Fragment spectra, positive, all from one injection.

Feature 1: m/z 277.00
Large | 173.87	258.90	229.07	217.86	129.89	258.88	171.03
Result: Likely inorganic or metal-containing ion. A better scan would help confirm this. RT 263 s.

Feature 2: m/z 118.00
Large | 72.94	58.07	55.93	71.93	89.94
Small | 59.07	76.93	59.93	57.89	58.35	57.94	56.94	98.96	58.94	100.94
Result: Likely inorganic or metal-containing ion. A better scan would help confirm this. RT 263 s.

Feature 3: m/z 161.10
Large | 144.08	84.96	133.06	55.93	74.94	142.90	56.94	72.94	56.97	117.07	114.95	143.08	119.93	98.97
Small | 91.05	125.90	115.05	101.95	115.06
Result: Likely inorganic or metal-containing ion. A better scan would help confirm this. The spectrum may be mixed. RT 263 s.

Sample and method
MS platform: ABI Sciex 5600 TripleTOF
Run type: standard
Sample: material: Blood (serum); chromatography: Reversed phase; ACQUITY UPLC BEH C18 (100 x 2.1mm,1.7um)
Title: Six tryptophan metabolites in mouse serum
